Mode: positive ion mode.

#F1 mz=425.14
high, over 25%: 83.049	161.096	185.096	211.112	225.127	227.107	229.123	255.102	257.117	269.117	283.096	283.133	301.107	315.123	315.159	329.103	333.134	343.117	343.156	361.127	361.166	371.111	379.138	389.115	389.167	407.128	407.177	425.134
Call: Likely calcium adduct ion: CaC15H31NO8S+. Confidence 0.54. Retention time: 4.6 min.

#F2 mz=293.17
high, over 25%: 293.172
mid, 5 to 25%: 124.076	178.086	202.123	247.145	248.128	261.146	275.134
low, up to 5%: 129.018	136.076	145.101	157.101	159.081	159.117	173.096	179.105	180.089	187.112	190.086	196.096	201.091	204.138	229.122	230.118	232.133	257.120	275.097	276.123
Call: Fragments with one fitting formula: 159.117 C12H15+, 157.101 C12H13+, 145.101 C11H13+, 136.076 C8H10NO+, 124.076 C7H10NO+. No confident formula. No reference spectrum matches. Retention time: 4.7 min.

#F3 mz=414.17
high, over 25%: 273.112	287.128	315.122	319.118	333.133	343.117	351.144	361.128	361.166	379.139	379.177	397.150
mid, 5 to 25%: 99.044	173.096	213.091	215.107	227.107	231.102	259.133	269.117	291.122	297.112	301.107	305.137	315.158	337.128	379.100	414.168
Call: Reads as metal adduct ion. Confidence 0.71. Retention time: 4.7 min.

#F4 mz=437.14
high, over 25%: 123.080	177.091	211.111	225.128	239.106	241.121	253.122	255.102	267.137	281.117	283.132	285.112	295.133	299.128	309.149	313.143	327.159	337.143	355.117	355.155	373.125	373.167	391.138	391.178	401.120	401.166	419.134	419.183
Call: Reads as metal adduct ion. Confidence 0.66. Retention time: 4.8 min.

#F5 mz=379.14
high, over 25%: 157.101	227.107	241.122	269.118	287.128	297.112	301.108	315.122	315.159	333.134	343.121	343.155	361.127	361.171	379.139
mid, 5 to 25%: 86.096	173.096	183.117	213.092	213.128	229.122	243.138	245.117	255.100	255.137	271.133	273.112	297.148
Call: Fragments with one fitting formula: 157.101 C12H13+, 86.096 C5H12N+. No confident formula. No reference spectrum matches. Retention time: 4.8 min.

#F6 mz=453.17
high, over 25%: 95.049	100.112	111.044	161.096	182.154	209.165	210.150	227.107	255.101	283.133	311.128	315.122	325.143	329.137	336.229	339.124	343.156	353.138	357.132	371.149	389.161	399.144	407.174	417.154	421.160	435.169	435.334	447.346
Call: Fragments with one fitting formula: 111.044 C6H7O2+, 100.112 C6H14N+, 95.049 C6H7O+. No confident formula. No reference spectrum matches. Retention time: 4.9 min.

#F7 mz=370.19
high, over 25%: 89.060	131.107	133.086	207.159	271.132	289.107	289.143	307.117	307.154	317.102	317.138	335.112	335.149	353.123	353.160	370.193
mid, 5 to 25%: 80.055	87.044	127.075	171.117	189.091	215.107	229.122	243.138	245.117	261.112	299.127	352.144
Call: Likely calcium adduct ion: CaC17H32NO5+. Confidence 0.68. Retention time: 5.0 min.

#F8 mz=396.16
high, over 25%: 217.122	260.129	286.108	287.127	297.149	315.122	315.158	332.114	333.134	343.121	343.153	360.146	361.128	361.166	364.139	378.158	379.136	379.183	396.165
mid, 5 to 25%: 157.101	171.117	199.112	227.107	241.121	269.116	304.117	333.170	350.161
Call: Likely calcium adduct ion: CaC14H32N2O6S+. Confidence 0.67. Retention time: 5.0 min.

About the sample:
Source given for the study: environmental samples
MS platform: Q Exactive
Preparation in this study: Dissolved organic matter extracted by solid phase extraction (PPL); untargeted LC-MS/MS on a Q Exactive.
Material: coral reef dissolved organic matter (PPL extract)
Extract: solid phase extraction PPL
Setting: coral reef incubation experiment
Title: Coral reef DOM - REACTOME Hawaii 2017
